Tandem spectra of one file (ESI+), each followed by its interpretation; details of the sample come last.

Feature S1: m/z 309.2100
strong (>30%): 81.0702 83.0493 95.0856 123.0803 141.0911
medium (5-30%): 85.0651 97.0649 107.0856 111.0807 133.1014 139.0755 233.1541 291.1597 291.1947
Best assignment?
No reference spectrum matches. No formula scored well. By mass alone: 107.0856 C8H11+, 97.0649 C6H9O+, 95.0856 C7H11+, 83.0493 C5H7O+, 81.0702 C6H9+. RT 7.6 min.

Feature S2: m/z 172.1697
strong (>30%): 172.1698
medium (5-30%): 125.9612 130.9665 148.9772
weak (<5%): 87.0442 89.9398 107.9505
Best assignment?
Ion formula probably C10H22NO+. RT 8.1 min.

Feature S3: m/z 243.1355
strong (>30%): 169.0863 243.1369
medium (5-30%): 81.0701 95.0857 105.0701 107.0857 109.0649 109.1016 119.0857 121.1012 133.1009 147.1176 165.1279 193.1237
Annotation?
Ion formula C14H20NaO2+; adduct and structure open. This ion alone may not settle the call. Confidence 0.95. RT 8.2 min.

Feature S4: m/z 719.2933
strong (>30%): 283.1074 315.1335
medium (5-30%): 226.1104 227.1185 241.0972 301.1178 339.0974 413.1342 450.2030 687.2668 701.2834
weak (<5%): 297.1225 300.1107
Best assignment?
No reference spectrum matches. Candidate ion formulas, none certain: C37H43N4O11+ (score 0.15, explains 100%). RT 8.2 min.

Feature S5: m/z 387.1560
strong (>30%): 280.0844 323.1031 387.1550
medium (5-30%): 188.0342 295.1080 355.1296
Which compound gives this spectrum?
Ion C20H23N2O6+, likely [M+H]+ of C20H22N2O6; structure open. Confidence 0.86. RT 8.6 min.

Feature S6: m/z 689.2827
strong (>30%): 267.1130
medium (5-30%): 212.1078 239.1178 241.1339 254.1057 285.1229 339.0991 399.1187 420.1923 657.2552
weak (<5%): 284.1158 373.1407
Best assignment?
Ion formula probably C36H41N4O10+. Confidence 0.69. RT 8.6 min.

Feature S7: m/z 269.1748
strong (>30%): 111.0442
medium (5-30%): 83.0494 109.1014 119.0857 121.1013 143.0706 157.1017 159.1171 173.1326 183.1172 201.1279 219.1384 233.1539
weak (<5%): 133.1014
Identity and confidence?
Ion C15H25O4+, likely [M+H]+ of C15H24O4; structure open. Confidence 0.75. RT 8.6 min.

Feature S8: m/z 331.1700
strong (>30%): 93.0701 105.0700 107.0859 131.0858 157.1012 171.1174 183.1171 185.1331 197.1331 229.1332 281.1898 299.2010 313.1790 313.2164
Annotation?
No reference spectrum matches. No formula scored well. By mass alone: 171.1174 C13H15+, 157.1012 C12H13+, 131.0858 C10H11+, 107.0859 C8H11+, 105.0700 C8H9+. RT 8.7 min.

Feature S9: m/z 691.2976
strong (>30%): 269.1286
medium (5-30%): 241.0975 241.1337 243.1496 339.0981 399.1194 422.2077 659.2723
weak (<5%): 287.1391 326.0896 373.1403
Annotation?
Ion formula probably C36H43N4O10+. Confidence 0.65. RT 9.1 min.

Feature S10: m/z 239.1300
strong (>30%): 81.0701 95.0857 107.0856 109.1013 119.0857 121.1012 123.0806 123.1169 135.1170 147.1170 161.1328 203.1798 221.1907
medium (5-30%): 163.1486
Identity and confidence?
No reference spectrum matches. No formula scored well. By mass alone: 161.1328 C12H17+, 147.1170 C11H15+, 123.1169 C9H15+, 95.0857 C7H11+, 81.0701 C6H9+. RT 9.3 min.

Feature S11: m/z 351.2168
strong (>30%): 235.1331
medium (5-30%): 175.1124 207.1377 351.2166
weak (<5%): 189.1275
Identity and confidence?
Ion C20H31O5+, likely [M+H]+ of C20H30O5; structure open. Confidence 0.73. RT 9.3 min.

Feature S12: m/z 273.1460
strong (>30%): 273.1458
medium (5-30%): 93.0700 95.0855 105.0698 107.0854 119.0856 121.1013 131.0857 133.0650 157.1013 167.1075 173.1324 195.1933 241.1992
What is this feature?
Ion C15H22NaO3+, likely [M+Na]+ of C15H22O3; structure open. Confidence 0.92. RT 9.6 min.

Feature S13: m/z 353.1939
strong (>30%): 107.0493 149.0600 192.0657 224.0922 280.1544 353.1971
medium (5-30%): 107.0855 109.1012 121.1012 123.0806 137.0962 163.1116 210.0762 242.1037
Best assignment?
Ion formula probably C17H30NaO6+. This ion alone may not settle the call. Some main peaks are unassigned, so the spectrum may be mixed. RT 9.8 min.

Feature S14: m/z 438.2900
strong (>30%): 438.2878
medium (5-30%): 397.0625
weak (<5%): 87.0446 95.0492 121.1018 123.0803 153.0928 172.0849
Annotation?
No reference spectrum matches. No formula scored well. By mass alone: 121.1018 C9H13+, 95.0492 C6H7O+, 87.0446 C4H7O2+. RT 10.3 min.

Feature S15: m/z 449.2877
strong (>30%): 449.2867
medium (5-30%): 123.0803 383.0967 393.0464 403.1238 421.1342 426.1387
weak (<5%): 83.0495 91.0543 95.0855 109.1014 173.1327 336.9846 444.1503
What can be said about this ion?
Ion formula probably C24H42NaO6+. This ion alone may not settle the call. RT 10.4 min.

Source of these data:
Organism or sample type: Pseudo-nitzschia delicatissima
MS platform: Q-Exactive
Study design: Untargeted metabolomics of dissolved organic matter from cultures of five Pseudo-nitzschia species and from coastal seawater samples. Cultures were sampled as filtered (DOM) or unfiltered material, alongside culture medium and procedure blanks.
Material: culture dissolved organic matter
Extract: filtered (DOM)
Title: Pseudonitzschia Metabolomes
Repository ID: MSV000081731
